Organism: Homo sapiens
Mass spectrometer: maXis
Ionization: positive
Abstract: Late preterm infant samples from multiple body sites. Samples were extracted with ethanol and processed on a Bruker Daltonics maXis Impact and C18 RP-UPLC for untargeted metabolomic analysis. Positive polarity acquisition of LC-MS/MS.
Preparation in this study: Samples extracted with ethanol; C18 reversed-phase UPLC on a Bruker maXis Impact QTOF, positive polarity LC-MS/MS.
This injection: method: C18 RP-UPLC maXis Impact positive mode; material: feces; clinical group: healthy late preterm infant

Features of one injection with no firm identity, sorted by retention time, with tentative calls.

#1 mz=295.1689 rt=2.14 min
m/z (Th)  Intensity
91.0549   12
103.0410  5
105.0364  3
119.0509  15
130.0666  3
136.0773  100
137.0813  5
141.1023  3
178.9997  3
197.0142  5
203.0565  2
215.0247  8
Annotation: Likely H-Tyr-Leu-OH, CC(C)CC(NC(=O)C(N)Cc1ccc(O)cc1)C(=O)O or a close isomer (C15H22N2O4, [M+H]+). A better scan would help confirm this.
Chance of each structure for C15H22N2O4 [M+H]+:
H-Tyr-Leu-OH, CC(C)CC(NC(=O)C(N)Cc1ccc(O)cc1)C(=O)O: 0.29
H-Tyr-Ile-OH, CCC(C)C(NC(=O)C(N)Cc1ccc(O)cc1)C(=O)O: 0.07
other: 0.64
Peak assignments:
91.0549: C7H7+
119.0509: C8H7O+ loss of C7H16N2O3
136.0773: C8H10NO+ loss of C7H13NO3

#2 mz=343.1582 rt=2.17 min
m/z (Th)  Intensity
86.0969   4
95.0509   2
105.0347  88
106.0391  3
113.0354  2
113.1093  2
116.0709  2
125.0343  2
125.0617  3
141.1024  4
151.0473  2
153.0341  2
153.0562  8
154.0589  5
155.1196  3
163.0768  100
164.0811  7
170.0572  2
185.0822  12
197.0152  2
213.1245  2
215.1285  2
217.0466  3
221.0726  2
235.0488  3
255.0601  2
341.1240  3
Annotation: Likely Di(propylene glycol) dibenzoate, CC(COCC(C)OC(=O)c1ccccc1)OC(=O)c1ccccc1 or a close isomer (C20H22O5, [M+H]+).
Chance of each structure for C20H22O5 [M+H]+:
Di(propylene glycol) dibenzoate, CC(COCC(C)OC(=O)c1ccccc1)OC(=O)c1ccccc1: 0.40
2-(2-benzoyloxypropoxy)propyl benzoate, CC(COC(=O)c1ccccc1)OCC(C)OC(=O)c1ccccc1: 0.19
3-(3-benzoyloxypropoxy)propyl benzoate, O=C(OCCCOCCCOC(=O)c1ccccc1)c1ccccc1: 0.09
2-(1-benzoyloxypropan-2-yloxy)propyl benzoate, CC(COC(=O)c1ccccc1)OC(C)COC(=O)c1ccccc1: 0.07
other: 0.25
Peak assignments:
105.0347: C7H5O+
153.0562: C8H9O3+ loss of C12H14O2
163.0768: C10H11O2+ loss of C10H12O3
185.0822: C9H13O4+ loss of C11H10O

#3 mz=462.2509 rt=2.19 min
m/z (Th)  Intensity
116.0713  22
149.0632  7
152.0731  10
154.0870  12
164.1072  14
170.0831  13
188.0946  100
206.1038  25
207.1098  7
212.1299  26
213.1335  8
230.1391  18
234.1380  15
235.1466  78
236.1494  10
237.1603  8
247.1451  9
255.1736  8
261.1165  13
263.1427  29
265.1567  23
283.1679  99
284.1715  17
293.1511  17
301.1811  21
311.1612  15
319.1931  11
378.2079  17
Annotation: Ion C20H36N3O9+, likely [M+H]+ of C20H35N3O9; structure open. A better scan would help confirm this.
Peak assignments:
116.0713: C5H10NO2+
154.0870: C8H12NO2+
164.1072: C10H14NO+
206.1038: C8H16NO5+
212.1299: C11H18NO3+
230.1391: C11H20NO4+
237.1603: C13H21N2O2+
255.1736: C18H23O+
301.1811: C19H25O3+ loss of CH11N3O6
311.1612: C15H23N2O5+ loss of C5H13NO4
319.1931: C19H27O4+ loss of CH9N3O5
378.2079: C17H32NO8+ loss of C3H4N2O

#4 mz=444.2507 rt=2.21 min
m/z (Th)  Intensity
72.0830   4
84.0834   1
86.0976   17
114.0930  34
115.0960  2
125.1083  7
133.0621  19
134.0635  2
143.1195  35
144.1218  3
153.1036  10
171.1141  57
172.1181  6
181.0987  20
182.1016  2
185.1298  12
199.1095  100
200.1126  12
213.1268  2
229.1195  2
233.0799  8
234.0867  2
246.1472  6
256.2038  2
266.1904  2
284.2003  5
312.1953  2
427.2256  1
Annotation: Ion formula probably C19H34N5O7+. A better scan would help confirm this.
Peak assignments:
86.0976: C5H12N+
114.0930: C6H12NO+
125.1083: C7H13N2+
133.0621: C4H9N2O3+
143.1195: C7H15N2O+
153.1036: C8H13N2O+
171.1141: C8H15N2O2+
181.0987: C9H13N2O2+
185.1298: C9H17N2O2+

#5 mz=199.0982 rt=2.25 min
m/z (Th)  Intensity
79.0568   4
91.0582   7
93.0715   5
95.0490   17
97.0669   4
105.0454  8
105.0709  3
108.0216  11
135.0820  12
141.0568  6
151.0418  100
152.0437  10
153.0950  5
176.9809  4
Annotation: Ranked ion formulas (unconfirmed): C11H11N4+ 0.52. The first would be C11H10N4 as [M+H]+. Assuming C11H11N4+: assigned ions: 105.0454 C6H5N2+, 93.0715 C7H9+.

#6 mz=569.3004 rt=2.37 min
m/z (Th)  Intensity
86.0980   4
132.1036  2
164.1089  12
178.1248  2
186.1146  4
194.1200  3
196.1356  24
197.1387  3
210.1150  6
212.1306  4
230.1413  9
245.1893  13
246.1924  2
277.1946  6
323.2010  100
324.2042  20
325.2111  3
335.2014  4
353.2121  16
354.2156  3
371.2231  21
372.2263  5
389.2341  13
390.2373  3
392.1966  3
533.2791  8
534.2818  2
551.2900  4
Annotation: Ranked ion formulas (unconfirmed): C25H50N2O8PS+ 0.10. Mass differences fit C6H12O6 to 389.2341.

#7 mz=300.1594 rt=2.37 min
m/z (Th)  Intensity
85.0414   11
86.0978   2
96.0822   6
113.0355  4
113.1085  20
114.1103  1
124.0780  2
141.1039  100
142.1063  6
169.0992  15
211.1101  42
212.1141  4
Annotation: Ion C13H22N3O5+, likely [M+H]+ of C13H21N3O5; structure open. Class: Carboxylic acids and derivatives. A better scan would help confirm this.
Peak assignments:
85.0414: C3H5N2O+
96.0822: C6H10N+
113.1085: C6H13N2+ loss of C7H9NO5
141.1039: C7H13N2O+ loss of C6H9NO4

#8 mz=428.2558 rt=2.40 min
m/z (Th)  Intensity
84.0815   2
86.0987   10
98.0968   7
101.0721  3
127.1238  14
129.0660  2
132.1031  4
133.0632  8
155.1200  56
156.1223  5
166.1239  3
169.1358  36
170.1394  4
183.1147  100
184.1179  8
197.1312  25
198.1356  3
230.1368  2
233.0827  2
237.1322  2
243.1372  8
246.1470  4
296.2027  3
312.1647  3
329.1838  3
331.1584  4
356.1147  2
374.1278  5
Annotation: Ion C19H34N5O6+, likely [M+H]+ of C19H33N5O6; structure open. A better scan would help confirm this.
Peak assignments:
98.0968: C6H12N+
127.1238: C7H15N2+
132.1031: C6H14NO2+
197.1312: C15H17+
243.1372: C16H19O2+ loss of C3H15N5O4
331.1584: C13H23N4O6+ loss of C6H11N

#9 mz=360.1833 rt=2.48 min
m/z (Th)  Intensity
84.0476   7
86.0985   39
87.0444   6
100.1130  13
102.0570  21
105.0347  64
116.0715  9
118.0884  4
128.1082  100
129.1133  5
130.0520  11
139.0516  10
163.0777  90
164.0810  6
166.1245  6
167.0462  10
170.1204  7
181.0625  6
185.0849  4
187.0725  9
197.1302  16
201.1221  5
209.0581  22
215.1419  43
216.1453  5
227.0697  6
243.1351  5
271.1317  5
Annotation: Ion formula probably C20H26NO5+. A better scan would help confirm this.
Chance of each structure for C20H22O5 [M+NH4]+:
Di(propylene glycol) dibenzoate, CC(COCC(C)OC(=O)c1ccccc1)OC(=O)c1ccccc1: 0.09
2-(2-benzoyloxypropoxy)propyl benzoate, CC(COC(=O)c1ccccc1)OCC(C)OC(=O)c1ccccc1: 0.03
3-(2-benzoyloxypropoxy)propyl benzoate, CC(COCCCOC(=O)c1ccccc1)OC(=O)c1ccccc1: 0.03
other: 0.85
Peak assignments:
87.0444: C4H7O2+
100.1130: C6H14N+
105.0347: C7H5O+
116.0715: C5H10NO2+
128.1082: C7H14NO+
166.1245: C10H16NO+ loss of C10H10O4
197.1302: C15H17+ loss of C5H9NO5
215.1419: C15H19O+ loss of C5H7NO4
227.0697: C14H11O3+ loss of C6H15NO2
243.1351: C16H19O2+ loss of C4H7NO3
271.1317: C17H19O3+ loss of C3H7NO2

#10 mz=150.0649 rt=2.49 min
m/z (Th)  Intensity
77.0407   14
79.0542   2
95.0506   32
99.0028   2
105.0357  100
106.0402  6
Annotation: Ion formula probably C7H8N3O+. A better scan would help confirm this. Much of the strong signal is not assigned to this ion.

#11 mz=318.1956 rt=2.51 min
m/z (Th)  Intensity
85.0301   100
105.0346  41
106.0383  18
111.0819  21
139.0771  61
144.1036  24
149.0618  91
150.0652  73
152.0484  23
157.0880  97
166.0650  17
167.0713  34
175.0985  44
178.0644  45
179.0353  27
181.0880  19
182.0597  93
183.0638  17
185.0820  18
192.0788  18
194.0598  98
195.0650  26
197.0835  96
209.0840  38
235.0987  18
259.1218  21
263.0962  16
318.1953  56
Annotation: Mass differences fit C3H9N to 259.1218. Small ions: 144.1036 C7H14NO2+, 85.0301 C4H5O2+.

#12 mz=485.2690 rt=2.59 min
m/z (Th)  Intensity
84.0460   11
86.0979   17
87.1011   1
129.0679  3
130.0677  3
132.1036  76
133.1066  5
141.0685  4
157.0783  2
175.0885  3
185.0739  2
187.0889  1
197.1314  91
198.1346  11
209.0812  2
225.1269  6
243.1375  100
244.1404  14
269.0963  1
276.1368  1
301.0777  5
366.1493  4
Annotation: Possibly a dimer of the ion at 243.1375. Small ions: 132.1036 C6H14NO2+, 86.0979 C5H12N+, 84.0460 C4H6NO+.

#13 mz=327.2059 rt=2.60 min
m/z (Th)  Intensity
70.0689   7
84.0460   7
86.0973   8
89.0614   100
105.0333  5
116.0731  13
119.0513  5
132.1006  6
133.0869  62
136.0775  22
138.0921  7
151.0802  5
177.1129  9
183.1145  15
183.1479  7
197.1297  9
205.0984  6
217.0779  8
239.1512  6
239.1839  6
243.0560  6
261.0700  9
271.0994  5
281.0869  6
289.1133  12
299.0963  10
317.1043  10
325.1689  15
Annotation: Ion C15H27N4O4+, likely [M+H]+ of C15H26N4O4; structure open. A better scan would help confirm this.
Chance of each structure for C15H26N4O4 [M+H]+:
CC=C(N)C(=O)N1CCCC1C(=O)NC(CCCCN)C(=O)O (in silico): 0.11
other: 0.89
Peak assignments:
84.0460: C4H6NO+
86.0973: C5H12N+
105.0333: C7H5O+
136.0775: C8H10NO+ loss of C7H17N3O3
138.0921: C8H12NO+ loss of C7H15N3O3
183.1145: C9H15N2O2+ loss of C6H12N2O2
183.1479: C10H19N2O+ loss of C5H8N2O3
197.1297: C10H17N2O2+ loss of C5H10N2O2
239.1512: C11H19N4O2+ loss of C4H8O2
239.1839: C12H23N4O+ loss of C3H4O3

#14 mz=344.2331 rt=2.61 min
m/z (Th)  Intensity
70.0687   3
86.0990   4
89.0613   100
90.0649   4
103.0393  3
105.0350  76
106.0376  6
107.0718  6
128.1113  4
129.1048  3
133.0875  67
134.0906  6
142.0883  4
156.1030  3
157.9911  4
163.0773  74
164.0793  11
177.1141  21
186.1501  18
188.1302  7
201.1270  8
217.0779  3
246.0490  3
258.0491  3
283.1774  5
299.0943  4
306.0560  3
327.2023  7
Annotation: Ion formula probably C14H34NO8+.
Peak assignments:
89.0613: C4H9O2+
105.0350: C7H5O+
107.0718: C4H11O3+
133.0875: C6H13O3+
186.1501: C10H20NO2+ loss of C4H14O6
188.1302: C9H18NO3+ loss of C5H16O5
283.1774: C12H27O7+ loss of C2H7NO
327.2023: C14H31O8+ loss of NH3

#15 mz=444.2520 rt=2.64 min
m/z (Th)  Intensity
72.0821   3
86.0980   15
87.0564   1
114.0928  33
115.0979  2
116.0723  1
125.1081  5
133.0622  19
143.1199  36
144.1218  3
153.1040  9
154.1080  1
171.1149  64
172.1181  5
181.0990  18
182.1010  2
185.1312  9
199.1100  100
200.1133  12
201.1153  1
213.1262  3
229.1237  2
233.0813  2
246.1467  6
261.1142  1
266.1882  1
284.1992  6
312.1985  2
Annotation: Small ions: 153.1040 C8H13N2O+, 125.1081 C7H13N2+, 86.0980 C5H12N+.

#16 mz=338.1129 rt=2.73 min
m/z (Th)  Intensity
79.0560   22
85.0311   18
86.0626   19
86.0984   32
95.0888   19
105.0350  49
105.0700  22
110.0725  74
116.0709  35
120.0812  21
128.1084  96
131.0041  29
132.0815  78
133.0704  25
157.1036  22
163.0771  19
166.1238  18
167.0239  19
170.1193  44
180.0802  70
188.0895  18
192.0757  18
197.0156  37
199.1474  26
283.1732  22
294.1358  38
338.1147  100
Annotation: Small ions: 170.1193 C9H16NO2+, 116.0709 C5H10NO2+, 79.0560 C6H7+.

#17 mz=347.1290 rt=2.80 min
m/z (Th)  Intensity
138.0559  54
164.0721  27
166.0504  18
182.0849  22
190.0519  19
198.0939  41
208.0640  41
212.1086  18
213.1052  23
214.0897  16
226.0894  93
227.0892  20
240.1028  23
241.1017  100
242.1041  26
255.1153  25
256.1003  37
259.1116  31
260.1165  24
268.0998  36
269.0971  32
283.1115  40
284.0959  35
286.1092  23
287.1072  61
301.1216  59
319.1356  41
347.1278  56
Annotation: Ranked ion formulas (unconfirmed): C14H23N2O6S+ 0.16. Mass differences fit CO to 319.1356, CH2O2 to 301.1216, C2H4O2 to 287.1072, CH2O2 + H2O to 283.1115.

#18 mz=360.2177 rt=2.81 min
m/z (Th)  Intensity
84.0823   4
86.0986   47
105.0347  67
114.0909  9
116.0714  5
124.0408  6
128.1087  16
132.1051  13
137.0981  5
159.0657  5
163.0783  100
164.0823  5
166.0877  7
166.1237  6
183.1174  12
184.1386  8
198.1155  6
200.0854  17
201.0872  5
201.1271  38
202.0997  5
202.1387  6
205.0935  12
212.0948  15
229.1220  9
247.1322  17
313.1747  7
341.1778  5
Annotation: Ion C16H30N3O6+, likely [M+H]+ of C16H29N3O6; structure open. A better scan would help confirm this.
Chance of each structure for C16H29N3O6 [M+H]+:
Leu-Asp-Leu, CC(C)CC(N)C(=O)NC(CC(=O)O)C(=O)NC(CC(C)C)C(=O)O: 0.07
Leu-Asp-Ile, CCC(C)C(NC(=O)C(CC(=O)O)NC(=O)C(N)CC(C)C)C(=O)O: 0.05
other: 0.88
Peak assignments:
84.0823: C5H10N+
105.0347: C7H5O+
114.0909: C6H12NO+
116.0714: C5H10NO2+
124.0408: C6H6NO2+
128.1087: C7H14NO+
159.0657: C7H11O4+
166.0877: C9H12NO2+ loss of C7H18N2O4
166.1237: C10H16NO+ loss of C6H14N2O5
183.1174: C14H15+ loss of C2H15N3O6
200.0854: C4H14N3O6+ loss of C12H16
201.1271: C14H17O+ loss of C2H13N3O5
229.1220: C15H17O2+ loss of CH13N3O4
247.1322: C15H19O3+ loss of CH11N3O3
313.1747: C15H25N2O5+ loss of CH5NO

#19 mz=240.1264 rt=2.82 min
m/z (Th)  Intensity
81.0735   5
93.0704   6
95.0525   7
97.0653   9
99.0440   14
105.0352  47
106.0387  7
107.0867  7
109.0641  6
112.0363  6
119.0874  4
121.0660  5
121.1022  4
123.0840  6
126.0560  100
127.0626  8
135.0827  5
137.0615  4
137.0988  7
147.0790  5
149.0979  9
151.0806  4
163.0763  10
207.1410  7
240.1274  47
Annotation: Ion formula probably C12H18NO4+.
Peak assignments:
93.0704: C7H9+ loss of C5H9NO4
97.0653: C6H9O+ loss of C6H9NO3
99.0440: C5H7O2+ loss of C7H11NO2
105.0352: C7H5O+ loss of C5H13NO3
107.0867: C8H11+ loss of C4H7NO4
109.0641: C7H9O+ loss of C5H9NO3
119.0874: C9H11+ loss of C3H7NO4
121.0660: C8H9O+ loss of C4H9NO3
121.1022: C9H13+ loss of C3H5NO4
126.0560: C6H8NO2+ loss of C6H10O2
137.0615: C8H9O2+ loss of C4H9NO2
147.0790: C10H11O+ loss of C2H7NO3
149.0979: C10H13O+ loss of C2H5NO3
163.0763: C10H11O2+ loss of C2H7NO2
